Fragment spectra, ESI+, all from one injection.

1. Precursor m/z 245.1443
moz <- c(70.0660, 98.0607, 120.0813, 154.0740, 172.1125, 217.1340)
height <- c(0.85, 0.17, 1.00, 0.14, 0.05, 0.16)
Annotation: Low-mass fragments fit 98.0607 C5H8NO+. Formula: undetermined. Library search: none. It comes off at 490 s.

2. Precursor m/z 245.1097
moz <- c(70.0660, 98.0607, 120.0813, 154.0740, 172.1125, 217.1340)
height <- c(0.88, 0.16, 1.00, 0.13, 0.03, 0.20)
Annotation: Low-mass fragments fit 120.0813 C8H10N+. Commonly read as 120.0813 (phenylalanine immonium), though other structures fit. Formula: undetermined. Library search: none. It comes off at 490 s.

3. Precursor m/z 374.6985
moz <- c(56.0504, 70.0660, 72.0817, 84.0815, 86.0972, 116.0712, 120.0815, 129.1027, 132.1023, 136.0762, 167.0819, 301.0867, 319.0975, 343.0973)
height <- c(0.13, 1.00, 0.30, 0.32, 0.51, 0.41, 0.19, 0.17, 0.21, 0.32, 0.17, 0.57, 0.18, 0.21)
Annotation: Low-mass fragments fit 167.0819 C8H11N2O2+, 136.0762 C8H10NO+, 132.1023 C6H14NO2+, 129.1027 C6H13N2O+, 120.0815 C8H10N+, 116.0712 C5H10NO2+, 86.0972 C5H12N+, 84.0815 C5H10N+. Commonly read as 136.0762 (tyrosine immonium), 120.0815 (phenylalanine immonium), 86.0972 (leucine or isoleucine immonium), though other structures fit. Formula: undetermined. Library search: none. It comes off at 495 s.

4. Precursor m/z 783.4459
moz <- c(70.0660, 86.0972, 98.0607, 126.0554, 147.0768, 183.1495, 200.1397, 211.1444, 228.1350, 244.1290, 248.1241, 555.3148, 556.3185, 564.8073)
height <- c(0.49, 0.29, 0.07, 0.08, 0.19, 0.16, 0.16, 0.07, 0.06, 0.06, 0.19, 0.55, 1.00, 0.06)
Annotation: Tentatively CCC(C)C(NC(=O)C(N)CC(N)=O)C(=O)N1CCCC1C(=O)N1CCCC1C(=O)NC(CC(C)C)C(=O)NC(C(=O)NC(CCC(N)=O)C(=O)O)C(C)O or a related isomer (C35H59N9O11, [M+H]+). The selected precursor is its M+1 isotope peak. It comes off at 489 s.

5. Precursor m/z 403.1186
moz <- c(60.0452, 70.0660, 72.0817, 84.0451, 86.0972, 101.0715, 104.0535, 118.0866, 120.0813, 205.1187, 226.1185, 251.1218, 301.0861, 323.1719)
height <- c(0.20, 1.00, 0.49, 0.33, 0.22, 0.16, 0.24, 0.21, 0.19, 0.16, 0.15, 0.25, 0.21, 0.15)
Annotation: Low-mass fragments fit 120.0813 C8H10N+, 118.0866 C5H12NO2+, 101.0715 C4H9N2O+, 86.0972 C5H12N+, 84.0451 C4H6NO+. Commonly read as 120.0813 (phenylalanine immonium), 86.0972 (leucine or isoleucine immonium), 84.0451 (glutamate or glutamine fragment), though other structures fit. Formula: undetermined. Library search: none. It comes off at 491 s.

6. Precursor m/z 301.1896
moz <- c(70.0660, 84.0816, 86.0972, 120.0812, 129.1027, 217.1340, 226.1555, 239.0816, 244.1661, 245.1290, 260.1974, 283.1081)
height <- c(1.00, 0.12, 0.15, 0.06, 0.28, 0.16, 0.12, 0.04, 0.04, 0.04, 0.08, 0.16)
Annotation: Low-mass fragments fit 129.1027 C6H13N2O+, 120.0812 C8H10N+, 86.0972 C5H12N+, 84.0816 C5H10N+. Formula: undetermined. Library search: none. It comes off at 488 s.

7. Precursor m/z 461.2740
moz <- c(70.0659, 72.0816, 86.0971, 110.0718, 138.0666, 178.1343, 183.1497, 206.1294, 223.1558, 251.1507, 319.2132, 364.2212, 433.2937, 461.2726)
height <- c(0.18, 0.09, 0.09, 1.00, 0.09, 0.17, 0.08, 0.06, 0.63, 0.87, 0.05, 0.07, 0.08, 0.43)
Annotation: Tentative composition C22H38N4NaO5+. This scan alone may not settle the call. It comes off at 488 s.
Peak assignments: 70.0659 C4H8N+ | 72.0816 C4H10N+ | 86.0971 C5H12N+ | 110.0718 C5H8N3+ | 138.0666 C6H8N3O+ | 178.1343 C10H16N3+ | 183.1497 C10H19N2O+ | 206.1294 C11H16N3O+ | 223.1558 C11H19N4O+ | 251.1507 C12H19N4O2+ | 364.2212 C17H31N3NaO4+ (loss of C5H7NO) | 461.2726 precursor

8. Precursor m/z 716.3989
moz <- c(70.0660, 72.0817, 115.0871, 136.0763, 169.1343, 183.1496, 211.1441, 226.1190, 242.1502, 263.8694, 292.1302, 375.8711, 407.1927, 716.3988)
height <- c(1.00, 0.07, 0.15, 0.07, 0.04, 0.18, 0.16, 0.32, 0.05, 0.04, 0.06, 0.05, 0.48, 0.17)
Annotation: C35H54N7O9+; most likely C35H53N7O9 as [M+H]+. No structure assigned. This scan alone may not settle the call. It comes off at 489 s.
Peak assignments: 70.0660 C4H8N+ | 72.0817 C4H10N+ | 115.0871 C5H11N2O+ | 136.0763 C8H10NO+ | 169.1343 C9H17N2O+ | 183.1496 C10H19N2O+ | 211.1441 C11H19N2O2+ | 226.1190 C10H16N3O3+ | 242.1502 C11H20N3O3+ | 292.1302 C14H18N3O4+ | 407.1927 C17H25N7O5+• | 716.3988 precursor

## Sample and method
Sample origin: Pseudomonas putida
MS platform: Q Exactive
Preparation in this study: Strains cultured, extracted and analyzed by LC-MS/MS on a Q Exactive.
Strain: 16YSM-E48
Study: Tiny Earth JGI strains Batch 1
MassIVE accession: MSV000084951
